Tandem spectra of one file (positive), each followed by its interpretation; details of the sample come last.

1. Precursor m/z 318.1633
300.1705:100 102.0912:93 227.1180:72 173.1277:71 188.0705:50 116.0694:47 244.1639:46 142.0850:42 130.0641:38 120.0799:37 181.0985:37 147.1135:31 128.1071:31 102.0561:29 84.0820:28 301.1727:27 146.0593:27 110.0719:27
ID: Neutral losses: C2H2O3 to 244.1639. Fragments with one fitting formula: 116.0694 C5H10NO2+, 102.0561 C4H8NO2+, 84.0820 C5H10N+. No confident formula. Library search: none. Elutes at 135 s.

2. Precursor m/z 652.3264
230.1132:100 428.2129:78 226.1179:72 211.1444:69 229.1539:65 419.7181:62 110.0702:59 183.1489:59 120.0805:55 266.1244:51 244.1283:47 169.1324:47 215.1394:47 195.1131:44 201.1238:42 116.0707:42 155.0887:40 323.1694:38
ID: Fragments with one fitting formula: 116.0707 C5H10NO2+. No confident formula. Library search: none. Elutes at 248 s.

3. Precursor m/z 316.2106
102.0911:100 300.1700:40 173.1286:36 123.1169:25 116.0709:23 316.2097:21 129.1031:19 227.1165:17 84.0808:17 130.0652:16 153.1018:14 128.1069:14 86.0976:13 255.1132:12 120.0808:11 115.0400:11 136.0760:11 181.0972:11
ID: C16H30NO5+; most likely C16H29NO5 as [M+H]+. No structure assigned. This scan alone may not settle the call. Confidence 0.70. Elutes at 146 s.
Candidates for C16H29NO5 [M+H]+, with the chance of each: COC(=O)CCC(=O)OCCN1C(C)(C)CC(O)CC1(C)C (31%) | C=C(CC(=O)OC)OOCCN1C(C)(C)CC(O)CC1(C)C (6%) | COC(=O)CCC(=O)OCCN1C(C)(C)CCC(O)C1(C)C (4%) | something else (59%)

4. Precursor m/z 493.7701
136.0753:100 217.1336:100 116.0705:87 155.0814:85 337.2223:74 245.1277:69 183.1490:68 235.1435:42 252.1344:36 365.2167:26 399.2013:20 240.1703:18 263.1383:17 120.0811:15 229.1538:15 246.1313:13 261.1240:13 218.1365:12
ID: Fragments with one fitting formula: 116.0705 C5H10NO2+. No confident formula. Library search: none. Elutes at 249 s.

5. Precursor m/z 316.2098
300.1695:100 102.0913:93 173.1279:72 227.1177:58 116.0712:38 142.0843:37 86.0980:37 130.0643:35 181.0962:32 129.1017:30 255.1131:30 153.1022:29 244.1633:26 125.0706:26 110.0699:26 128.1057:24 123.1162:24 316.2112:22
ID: Ion formula probably C16H30NO5+. This scan alone may not settle the call. Confidence 0.76. Elutes at 138 s.
Candidates for C16H29NO5 [M+H]+, with the chance of each: COC(=O)CCC(=O)OCCN1C(C)(C)CC(O)CC1(C)C (31%) | C=C(CC(=O)OC)OOCCN1C(C)(C)CC(O)CC1(C)C (6%) | COC(=O)CCC(=O)OCCN1C(C)(C)CCC(O)C1(C)C (4%) | something else (59%)

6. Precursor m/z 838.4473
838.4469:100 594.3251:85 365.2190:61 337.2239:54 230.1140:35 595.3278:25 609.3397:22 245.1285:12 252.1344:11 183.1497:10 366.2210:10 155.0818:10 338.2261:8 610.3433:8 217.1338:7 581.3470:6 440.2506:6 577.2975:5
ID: Tentatively CCC(C)C(NC(=O)C1CCCN1C(=O)CNC(=O)C1CCCN1C(=O)C(Cc1ccccc1)NC(=O)C1CCCN1)C(=O)N1CCCC1C(=O)NC(CC(N)=O)C(=O)O or a related isomer (C41H59N9O10, [M+H]+). Class: Peptidomimetics. Confidence 0.52. Elutes at 208 s.
Candidates for C41H59N9O10 [M+H]+, with the chance of each: CCC(C)C(NC(=O)C1CCCN1C(=O)CNC(=O)C1CCCN1C(=O)C(Cc1ccccc1)NC(=O)C1CCCN1)C(=O)N1CCCC1C(=O)NC(CC(N)=O)C(=O)O (52%) | CC(C)CC(NC(=O)C1CCCN1C(=O)CNC(=O)C1CCCN1C(=O)C(Cc1ccccc1)NC(=O)C1CCCN1)C(=O)N1CCCC1C(=O)NC(CC(N)=O)C(=O)O (in silico) (5%) | something else (43%)

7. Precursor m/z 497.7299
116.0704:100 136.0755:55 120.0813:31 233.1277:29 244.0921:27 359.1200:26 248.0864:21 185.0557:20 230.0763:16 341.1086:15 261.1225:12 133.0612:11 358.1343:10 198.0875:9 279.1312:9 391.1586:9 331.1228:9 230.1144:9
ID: Fragments with one fitting formula: 120.0813 C8H10N+, 116.0704 C5H10NO2+. No confident formula. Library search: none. Elutes at 227 s.

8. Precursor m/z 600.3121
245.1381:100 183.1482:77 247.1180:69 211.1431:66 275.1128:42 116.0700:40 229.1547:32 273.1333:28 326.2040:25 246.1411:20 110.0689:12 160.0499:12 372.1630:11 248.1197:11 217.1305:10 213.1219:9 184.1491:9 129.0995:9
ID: Ion formula probably C29H42N7O7+. Confidence 0.62. Elutes at 262 s.

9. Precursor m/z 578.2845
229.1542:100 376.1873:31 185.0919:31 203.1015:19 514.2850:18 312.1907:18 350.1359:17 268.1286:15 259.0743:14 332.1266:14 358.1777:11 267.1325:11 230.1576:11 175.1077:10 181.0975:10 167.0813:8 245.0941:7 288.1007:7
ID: C24H44N5O9S+; most likely C24H43N5O9S as [M+H]+. No structure assigned. Confidence 0.86. Elutes at 133 s.

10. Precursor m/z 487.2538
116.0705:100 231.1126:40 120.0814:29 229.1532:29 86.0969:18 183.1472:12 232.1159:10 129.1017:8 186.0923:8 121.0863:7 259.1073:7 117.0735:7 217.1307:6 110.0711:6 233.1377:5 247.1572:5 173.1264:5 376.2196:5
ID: Peaks explained: 231.1126 C13H15N2O2+, 229.1532 C11H21N2O3+, 120.0814 C8H10N+, 116.0705 C5H10NO2+. C25H35N4O6+; most likely C25H34N4O6 as [M+H]+. No structure assigned. Confidence 0.85. Elutes at 241 s.

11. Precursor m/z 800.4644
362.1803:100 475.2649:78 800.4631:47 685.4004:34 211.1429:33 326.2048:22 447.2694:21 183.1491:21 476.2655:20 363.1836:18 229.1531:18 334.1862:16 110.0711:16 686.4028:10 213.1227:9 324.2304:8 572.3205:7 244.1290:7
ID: C40H62N7O10+; most likely C40H61N7O10 as [M+H]+. No structure assigned. This scan alone may not settle the call. Confidence 0.71. Elutes at 252 s.

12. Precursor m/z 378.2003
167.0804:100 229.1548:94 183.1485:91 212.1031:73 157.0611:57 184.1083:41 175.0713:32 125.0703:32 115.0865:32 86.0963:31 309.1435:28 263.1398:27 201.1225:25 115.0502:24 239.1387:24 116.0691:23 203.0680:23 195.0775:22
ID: Reads as magnesium adduct ion (MgC18H30N2O5+). Confidence 0.60. Elutes at 202 s.

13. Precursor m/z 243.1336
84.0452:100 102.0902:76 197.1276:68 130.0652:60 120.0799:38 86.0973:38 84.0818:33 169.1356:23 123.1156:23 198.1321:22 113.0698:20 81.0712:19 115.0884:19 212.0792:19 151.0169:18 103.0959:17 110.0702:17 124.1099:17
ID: Neutral losses: CH2O2 to 197.1276. Assigned ions: 197.1276 C10H17N2O2+, 130.0652 C9H8N+, 102.0902 C5H12NO+, 84.0452 C4H6NO+. Ion formula probably C11H19N2O4+. Confidence 0.74. Elutes at 130 s.
Candidates for C11H18N2O4 [M+H]+, with the chance of each: Pyroglutamylleucine, CC(C)CC(NC(=O)C1CCC(=O)N1)C(=O)O (14%) | something else (86%)

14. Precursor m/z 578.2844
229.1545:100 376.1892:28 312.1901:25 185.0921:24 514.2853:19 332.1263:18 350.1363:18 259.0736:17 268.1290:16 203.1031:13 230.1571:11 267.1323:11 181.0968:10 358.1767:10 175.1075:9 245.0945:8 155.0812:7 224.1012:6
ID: Fragments: 229.1545 C11H21N2O3+, 185.0921 C8H13N2O3+. C24H44N5O9S+; most likely C24H43N5O9S as [M+H]+. No structure assigned. Confidence 0.86. Elutes at 142 s.

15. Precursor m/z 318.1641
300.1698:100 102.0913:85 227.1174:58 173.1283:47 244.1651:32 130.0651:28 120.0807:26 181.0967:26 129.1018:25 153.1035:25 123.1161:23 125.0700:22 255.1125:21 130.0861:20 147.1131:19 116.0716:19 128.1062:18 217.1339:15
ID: Neutral losses: C2H2O3 to 244.1651. Ion formula probably C13H24N3O6+. This scan alone may not settle the call. Confidence 0.57. Elutes at 143 s.

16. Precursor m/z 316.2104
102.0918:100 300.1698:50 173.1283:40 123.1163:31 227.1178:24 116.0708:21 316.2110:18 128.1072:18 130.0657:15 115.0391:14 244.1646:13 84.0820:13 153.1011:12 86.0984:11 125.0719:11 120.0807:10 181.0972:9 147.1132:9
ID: Ion formula probably C16H30NO5+. This scan alone may not settle the call. Confidence 0.79. Elutes at 144 s.
Candidates for C16H29NO5 [M+H]+, with the chance of each: COC(=O)CCC(=O)OCCN1C(C)(C)CC(O)CC1(C)C (31%) | C=C(CC(=O)OC)OOCCN1C(C)(C)CC(O)CC1(C)C (6%) | COC(=O)CCC(=O)OCCN1C(C)(C)CCC(O)C1(C)C (4%) | something else (59%)

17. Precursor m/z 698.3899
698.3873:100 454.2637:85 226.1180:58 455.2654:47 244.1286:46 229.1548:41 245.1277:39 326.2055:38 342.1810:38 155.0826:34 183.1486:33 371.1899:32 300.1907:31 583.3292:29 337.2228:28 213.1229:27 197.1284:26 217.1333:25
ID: C35H52N7O8+; most likely C35H51N7O8 as [M+H]+. No structure assigned. This scan alone may not settle the call. Confidence 0.84. Elutes at 216 s.

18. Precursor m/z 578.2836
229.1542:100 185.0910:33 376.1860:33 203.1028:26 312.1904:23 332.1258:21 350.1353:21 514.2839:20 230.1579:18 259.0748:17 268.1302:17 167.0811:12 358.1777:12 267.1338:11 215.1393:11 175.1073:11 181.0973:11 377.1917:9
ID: C24H44N5O9S+; most likely C24H43N5O9S as [M+H]+. No structure assigned. Confidence 0.85. Elutes at 127 s.

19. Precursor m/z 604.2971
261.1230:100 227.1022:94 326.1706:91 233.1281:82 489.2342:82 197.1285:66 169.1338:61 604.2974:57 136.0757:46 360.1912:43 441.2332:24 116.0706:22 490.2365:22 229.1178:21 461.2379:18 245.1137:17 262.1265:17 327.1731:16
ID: Fragments: 261.1230 C14H17N2O3+, 233.1281 C13H17N2O2+, 227.1022 C10H15N2O4+. Likely beta-casochemotide-1, CC(C)C(NC(=O)C1CCCN1C(=O)C(N)Cc1ccc(O)cc1)C(=O)NC(CCC(=O)O)C(=O)N1CCCC1C(=O)O or a close isomer (C29H41N5O9, [M+H]+). Confidence 0.74. Elutes at 173 s.
Candidates for C29H41N5O9 [M+H]+, with the chance of each: beta-casochemotide-1, CC(C)C(NC(=O)C1CCCN1C(=O)C(N)Cc1ccc(O)cc1)C(=O)NC(CCC(=O)O)C(=O)N1CCCC1C(=O)O (74%) | something else (26%)

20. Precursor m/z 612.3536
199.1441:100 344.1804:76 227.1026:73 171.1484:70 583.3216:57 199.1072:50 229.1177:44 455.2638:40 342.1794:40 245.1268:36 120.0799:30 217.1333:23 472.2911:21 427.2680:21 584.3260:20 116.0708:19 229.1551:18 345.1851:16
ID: Fragments with one fitting formula: 116.0708 C5H10NO2+. No confident formula. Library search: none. Elutes at 257 s.

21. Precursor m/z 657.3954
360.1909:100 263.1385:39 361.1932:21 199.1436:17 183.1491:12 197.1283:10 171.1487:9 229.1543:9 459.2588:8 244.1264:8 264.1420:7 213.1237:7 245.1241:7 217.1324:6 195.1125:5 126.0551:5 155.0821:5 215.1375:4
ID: Main product ions: 263.1385 C14H19N2O3+, 199.1436 C10H19N2O2+. Tentatively CC(C)C(N)C(=O)NC(C(=O)NC(C(=O)N1CCCC1C(=O)N1CCCC1C(=O)NC(Cc1ccccc1)C(=O)O)C(C)C)C(C)C or a related isomer (C34H52N6O7, [M+H]+). Class: Polypeptides. Confidence 0.69. Elutes at 231 s.
Candidates for C34H52N6O7 [M+H]+, with the chance of each: CC(C)C(N)C(=O)NC(C(=O)NC(C(=O)N1CCCC1C(=O)N1CCCC1C(=O)NC(Cc1ccccc1)C(=O)O)C(C)C)C(C)C (69%) | something else (31%)

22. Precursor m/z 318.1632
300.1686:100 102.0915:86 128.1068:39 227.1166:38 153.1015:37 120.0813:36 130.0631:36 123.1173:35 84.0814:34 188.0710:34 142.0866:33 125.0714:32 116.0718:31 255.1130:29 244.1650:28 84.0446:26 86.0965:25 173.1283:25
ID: Neutral losses: C2H2O3 to 244.1650. Fragments with one fitting formula: 116.0718 C5H10NO2+, 86.0965 C5H12N+, 84.0814 C5H10N+. No confident formula. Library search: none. Elutes at 136 s.

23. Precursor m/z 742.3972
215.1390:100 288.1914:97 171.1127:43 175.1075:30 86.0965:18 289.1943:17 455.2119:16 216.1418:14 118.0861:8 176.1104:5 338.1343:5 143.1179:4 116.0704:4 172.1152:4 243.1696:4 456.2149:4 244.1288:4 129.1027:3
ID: Fragments with one fitting formula: 118.0861 C5H12NO2+, 86.0965 C5H12N+. No confident formula. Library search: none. Elutes at 147 s.

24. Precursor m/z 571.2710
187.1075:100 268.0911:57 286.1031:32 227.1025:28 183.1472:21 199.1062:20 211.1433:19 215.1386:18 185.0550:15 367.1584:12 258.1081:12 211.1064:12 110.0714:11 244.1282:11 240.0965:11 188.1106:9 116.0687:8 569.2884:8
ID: C24H39N6O10+; most likely C24H38N6O10 as [M+H]+. No structure assigned. This scan alone may not settle the call. Confidence 0.76. Elutes at 130 s.

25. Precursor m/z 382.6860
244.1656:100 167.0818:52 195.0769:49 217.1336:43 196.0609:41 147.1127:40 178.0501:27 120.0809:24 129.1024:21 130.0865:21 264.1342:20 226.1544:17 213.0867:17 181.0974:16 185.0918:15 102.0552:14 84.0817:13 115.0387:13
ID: Fragments with one fitting formula: 102.0552 C4H8NO2+, 84.0817 C5H10N+. No confident formula. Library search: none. Elutes at 150 s.

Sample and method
Source given for the study: environmental samples
Acquired on: maXis
Preparation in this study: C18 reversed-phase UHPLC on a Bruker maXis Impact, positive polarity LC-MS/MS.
Study design: Bacteria isolated from several cave sites were profiled by untargeted LC-MS/MS metabolomics. Samples were run on multi-well plates together with blank and wash runs.
Setting: cave
Material: bacterial isolate
Project: Cave Bacteria Metabolic Profiling
